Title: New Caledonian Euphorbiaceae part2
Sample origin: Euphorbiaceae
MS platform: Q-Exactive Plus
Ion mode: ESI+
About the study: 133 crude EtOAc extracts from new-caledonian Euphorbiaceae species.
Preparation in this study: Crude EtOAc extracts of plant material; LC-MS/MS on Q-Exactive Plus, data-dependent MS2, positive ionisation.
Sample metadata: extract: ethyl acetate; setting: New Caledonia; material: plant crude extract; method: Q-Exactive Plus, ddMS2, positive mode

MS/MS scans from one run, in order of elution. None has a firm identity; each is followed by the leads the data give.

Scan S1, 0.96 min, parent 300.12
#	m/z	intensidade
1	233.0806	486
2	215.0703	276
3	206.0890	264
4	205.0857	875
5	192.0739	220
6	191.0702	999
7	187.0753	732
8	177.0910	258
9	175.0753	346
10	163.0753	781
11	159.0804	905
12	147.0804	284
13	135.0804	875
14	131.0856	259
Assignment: Reads as calcium adduct ion (CaC8H24N2O7+). Confidence 0.53.

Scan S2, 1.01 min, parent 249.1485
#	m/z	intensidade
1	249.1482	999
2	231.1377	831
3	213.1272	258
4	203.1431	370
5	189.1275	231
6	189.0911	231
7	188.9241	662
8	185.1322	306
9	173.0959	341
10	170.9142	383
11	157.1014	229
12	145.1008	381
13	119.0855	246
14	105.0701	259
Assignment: Small ions: 173.0959 C12H13O+, 157.1014 C12H13+, 119.0855 C9H11+, 105.0701 C8H9+.

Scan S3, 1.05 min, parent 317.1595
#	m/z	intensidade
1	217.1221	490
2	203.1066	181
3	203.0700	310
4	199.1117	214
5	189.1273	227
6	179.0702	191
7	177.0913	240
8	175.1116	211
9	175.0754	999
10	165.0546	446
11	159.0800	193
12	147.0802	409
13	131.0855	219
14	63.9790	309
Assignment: Not annotated.

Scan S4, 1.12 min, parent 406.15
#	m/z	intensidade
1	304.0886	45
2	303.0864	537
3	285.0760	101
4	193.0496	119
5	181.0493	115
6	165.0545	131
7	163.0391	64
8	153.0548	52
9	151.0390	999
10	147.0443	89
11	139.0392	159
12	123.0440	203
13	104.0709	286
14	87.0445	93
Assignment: Small ions: 153.0548 C8H9O3+, 139.0392 C7H7O3+, 123.0440 C7H7O2+, 104.0709 C4H10NO2+, 87.0445 C4H7O2+.

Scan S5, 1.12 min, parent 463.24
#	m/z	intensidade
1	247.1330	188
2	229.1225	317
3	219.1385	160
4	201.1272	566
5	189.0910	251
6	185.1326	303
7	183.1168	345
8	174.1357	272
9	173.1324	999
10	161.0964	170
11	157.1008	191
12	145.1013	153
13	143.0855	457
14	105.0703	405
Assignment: Small ions: 173.1324 C13H17+, 145.1013 C11H13+, 143.0855 C11H11+, 105.0703 C8H9+.

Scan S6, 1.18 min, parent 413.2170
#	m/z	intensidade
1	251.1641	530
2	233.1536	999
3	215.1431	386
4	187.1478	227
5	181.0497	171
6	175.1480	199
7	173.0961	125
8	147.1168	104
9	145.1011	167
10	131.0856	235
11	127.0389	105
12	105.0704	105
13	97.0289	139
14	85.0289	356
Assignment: Small ions: 147.1168 C11H15+, 145.1011 C11H13+, 131.0856 C10H11+, 127.0389 C6H7O3+, 105.0704 C8H9+, 97.0289 C5H5O2+, 85.0289 C4H5O2+.

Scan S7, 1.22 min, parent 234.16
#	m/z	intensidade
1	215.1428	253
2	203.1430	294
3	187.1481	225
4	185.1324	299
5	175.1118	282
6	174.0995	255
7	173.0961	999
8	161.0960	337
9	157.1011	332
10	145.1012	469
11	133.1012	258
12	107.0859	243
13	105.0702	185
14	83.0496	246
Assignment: Small ions: 157.1011 C12H13+, 145.1012 C11H13+, 133.1012 C10H13+, 107.0859 C8H11+, 105.0702 C8H9+, 83.0496 C5H7O+.

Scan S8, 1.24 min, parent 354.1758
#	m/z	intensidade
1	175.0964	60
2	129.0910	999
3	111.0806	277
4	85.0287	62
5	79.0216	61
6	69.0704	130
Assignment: Small ions: 129.0910 C7H13O2+, 111.0806 C7H11O+, 85.0287 C4H5O2+, 69.0704 C5H9+.

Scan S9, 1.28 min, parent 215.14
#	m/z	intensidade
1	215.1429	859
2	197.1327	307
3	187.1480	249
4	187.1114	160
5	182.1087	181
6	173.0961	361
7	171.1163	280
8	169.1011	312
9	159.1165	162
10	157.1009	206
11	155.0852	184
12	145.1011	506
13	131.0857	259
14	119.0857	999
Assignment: Small ions: 169.1011 C13H13+, 145.1011 C11H13+, 119.0857 C9H11+.

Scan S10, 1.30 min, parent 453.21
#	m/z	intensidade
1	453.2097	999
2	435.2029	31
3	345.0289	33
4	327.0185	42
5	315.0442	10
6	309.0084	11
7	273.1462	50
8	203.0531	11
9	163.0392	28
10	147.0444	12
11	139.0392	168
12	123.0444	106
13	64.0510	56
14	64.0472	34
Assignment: Small ions: 139.0392 C7H7O3+, 123.0444 C7H7O2+.

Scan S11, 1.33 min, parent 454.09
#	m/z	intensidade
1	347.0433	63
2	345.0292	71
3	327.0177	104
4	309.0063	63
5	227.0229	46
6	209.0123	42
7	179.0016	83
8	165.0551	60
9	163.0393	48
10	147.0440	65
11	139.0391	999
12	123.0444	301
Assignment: Small ions: 139.0391 C7H7O3+, 123.0444 C7H7O2+.

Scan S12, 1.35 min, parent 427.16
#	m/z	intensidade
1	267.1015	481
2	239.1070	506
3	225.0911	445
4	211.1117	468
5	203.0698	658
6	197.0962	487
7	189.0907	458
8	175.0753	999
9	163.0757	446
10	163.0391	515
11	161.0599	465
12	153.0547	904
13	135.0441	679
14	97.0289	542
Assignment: Small ions: 153.0547 C8H9O3+, 97.0289 C5H5O2+.

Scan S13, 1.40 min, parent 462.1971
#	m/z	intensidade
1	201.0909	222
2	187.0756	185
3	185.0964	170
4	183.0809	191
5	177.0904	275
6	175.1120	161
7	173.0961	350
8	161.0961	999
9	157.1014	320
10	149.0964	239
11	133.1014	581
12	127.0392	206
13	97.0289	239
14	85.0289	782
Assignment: Small ions: 157.1014 C12H13+, 149.0964 C10H13O+, 133.1014 C10H13+, 127.0392 C6H7O3+, 97.0289 C5H5O2+, 85.0289 C4H5O2+.

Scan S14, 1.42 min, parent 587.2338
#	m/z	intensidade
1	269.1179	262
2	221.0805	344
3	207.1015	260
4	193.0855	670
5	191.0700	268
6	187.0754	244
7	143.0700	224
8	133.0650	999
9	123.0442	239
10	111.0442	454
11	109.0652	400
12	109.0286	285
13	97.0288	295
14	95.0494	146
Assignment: Small ions: 143.0700 C7H11O3+, 123.0442 C7H7O2+, 111.0442 C6H7O2+, 109.0652 C7H9O+, 109.0286 C6H5O2+, 97.0288 C5H5O2+, 95.0494 C6H7O+.

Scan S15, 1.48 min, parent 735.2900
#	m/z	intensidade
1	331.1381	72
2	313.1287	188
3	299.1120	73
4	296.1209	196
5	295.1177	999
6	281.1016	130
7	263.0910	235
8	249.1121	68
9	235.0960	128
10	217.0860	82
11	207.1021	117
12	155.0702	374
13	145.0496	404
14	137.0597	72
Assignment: Small ions: 155.0702 C8H11O3+, 145.0496 C6H9O4+.

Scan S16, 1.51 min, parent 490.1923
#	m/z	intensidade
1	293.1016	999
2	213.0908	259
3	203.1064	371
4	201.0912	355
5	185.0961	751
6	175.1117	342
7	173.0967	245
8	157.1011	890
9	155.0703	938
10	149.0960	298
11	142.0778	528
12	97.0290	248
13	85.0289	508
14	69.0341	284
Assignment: Small ions: 157.1011 C12H13+, 155.0703 C8H11O3+, 149.0960 C10H13O+, 97.0290 C5H5O2+, 85.0289 C4H5O2+.

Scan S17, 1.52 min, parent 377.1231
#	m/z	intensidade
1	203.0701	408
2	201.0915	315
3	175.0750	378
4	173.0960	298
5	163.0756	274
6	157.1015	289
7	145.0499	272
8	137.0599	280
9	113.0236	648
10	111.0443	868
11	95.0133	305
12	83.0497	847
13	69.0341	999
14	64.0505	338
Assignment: Small ions: 157.1015 C12H13+, 145.0499 C6H9O4+, 137.0599 C8H9O2+, 113.0236 C5H5O3+, 111.0443 C6H7O2+, 95.0133 C5H3O2+, 83.0497 C5H7O+.

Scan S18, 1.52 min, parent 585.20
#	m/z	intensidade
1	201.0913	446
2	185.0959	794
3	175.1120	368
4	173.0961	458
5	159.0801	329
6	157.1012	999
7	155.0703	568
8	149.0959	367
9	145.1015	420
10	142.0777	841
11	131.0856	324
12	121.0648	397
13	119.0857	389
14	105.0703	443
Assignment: Small ions: 157.1012 C12H13+, 155.0703 C8H11O3+, 149.0959 C10H13O+, 145.1015 C11H13+, 131.0856 C10H11+, 121.0648 C8H9O+, 119.0857 C9H11+, 105.0703 C8H9+.

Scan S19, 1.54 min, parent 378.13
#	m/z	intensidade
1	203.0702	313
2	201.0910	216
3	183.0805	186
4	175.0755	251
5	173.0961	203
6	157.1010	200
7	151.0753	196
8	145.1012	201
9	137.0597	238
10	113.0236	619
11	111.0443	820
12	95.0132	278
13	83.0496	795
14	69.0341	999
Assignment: Small ions: 157.1010 C12H13+, 145.1012 C11H13+, 113.0236 C5H5O3+, 111.0443 C6H7O2+, 95.0132 C5H3O2+, 83.0496 C5H7O+.

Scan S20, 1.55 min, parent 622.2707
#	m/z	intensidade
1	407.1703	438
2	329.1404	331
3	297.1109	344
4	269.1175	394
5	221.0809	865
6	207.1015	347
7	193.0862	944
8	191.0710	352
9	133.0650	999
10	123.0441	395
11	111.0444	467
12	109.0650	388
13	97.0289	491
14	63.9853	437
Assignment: Small ions: 123.0441 C7H7O2+, 111.0444 C6H7O2+, 109.0650 C7H9O+, 97.0289 C5H5O2+.

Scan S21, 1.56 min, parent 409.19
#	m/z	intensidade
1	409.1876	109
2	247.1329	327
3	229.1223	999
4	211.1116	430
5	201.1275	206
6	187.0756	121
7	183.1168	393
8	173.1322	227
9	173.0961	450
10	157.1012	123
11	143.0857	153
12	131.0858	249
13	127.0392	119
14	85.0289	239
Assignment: Small ions: 173.1322 C13H17+, 157.1012 C12H13+, 143.0857 C11H11+, 131.0858 C10H11+, 127.0392 C6H7O3+, 85.0289 C4H5O2+.

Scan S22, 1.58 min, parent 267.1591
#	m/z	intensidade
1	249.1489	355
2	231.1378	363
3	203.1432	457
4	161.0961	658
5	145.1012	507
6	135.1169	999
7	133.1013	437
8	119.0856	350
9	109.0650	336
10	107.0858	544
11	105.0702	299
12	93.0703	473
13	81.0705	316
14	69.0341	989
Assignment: Small ions: 145.1012 C11H13+, 135.1169 C10H15+, 133.1013 C10H13+, 119.0856 C9H11+, 109.0650 C7H9O+, 107.0858 C8H11+, 105.0702 C8H9+, 93.0703 C7H9+, 81.0705 C6H9+.

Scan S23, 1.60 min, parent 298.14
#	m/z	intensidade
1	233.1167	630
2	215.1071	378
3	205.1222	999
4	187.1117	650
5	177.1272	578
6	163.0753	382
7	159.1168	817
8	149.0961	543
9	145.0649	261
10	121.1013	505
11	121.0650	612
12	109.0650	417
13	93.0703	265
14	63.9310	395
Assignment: Small ions: 159.1168 C12H15+, 149.0961 C10H13O+, 121.1013 C9H13+, 121.0650 C8H9O+, 109.0650 C7H9O+, 93.0703 C7H9+.

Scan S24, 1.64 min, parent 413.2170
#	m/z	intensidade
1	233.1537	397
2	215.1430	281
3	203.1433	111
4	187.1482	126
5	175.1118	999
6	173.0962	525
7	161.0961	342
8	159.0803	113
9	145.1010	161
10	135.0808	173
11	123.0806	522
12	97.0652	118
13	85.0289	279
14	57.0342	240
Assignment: Small ions: 159.0803 C11H11O+, 145.1010 C11H13+, 135.0808 C9H11O+, 123.0806 C8H11O+, 97.0652 C6H9O+, 85.0289 C4H5O2+.

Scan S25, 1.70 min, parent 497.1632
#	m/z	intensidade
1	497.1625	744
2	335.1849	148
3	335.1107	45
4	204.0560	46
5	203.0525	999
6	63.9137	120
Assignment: No annotation.

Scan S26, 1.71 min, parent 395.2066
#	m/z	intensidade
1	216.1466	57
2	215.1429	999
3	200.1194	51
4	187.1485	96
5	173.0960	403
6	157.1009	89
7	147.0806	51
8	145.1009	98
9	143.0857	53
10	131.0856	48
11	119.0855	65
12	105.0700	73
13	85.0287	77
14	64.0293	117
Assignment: Small ions: 157.1009 C12H13+, 145.1009 C11H13+, 143.0857 C11H11+, 119.0855 C9H11+, 105.0700 C8H9+, 85.0287 C4H5O2+.

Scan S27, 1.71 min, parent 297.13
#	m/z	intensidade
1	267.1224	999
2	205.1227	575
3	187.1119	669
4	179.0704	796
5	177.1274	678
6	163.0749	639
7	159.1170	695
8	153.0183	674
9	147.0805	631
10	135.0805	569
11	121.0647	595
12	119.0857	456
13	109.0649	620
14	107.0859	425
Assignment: Small ions: 159.1170 C12H15+, 135.0805 C9H11O+, 121.0647 C8H9O+, 119.0857 C9H11+, 109.0649 C7H9O+, 107.0859 C8H11+.

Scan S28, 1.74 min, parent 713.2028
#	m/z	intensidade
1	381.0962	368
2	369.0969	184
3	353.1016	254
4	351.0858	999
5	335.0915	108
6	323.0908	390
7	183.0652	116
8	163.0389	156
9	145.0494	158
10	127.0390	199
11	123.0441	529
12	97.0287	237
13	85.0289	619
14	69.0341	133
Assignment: Small ions: 127.0390 C6H7O3+, 123.0441 C7H7O2+, 97.0287 C5H5O2+, 85.0289 C4H5O2+.

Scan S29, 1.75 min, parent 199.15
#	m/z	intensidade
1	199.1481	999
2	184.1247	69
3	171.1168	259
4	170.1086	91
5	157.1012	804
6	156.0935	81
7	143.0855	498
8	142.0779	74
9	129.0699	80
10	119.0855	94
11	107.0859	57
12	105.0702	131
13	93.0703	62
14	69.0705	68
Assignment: Small ions: 171.1168 C13H15+, 157.1012 C12H13+, 143.0855 C11H11+, 129.0699 C10H9+, 119.0855 C9H11+, 107.0859 C8H11+, 105.0702 C8H9+, 93.0703 C7H9+.
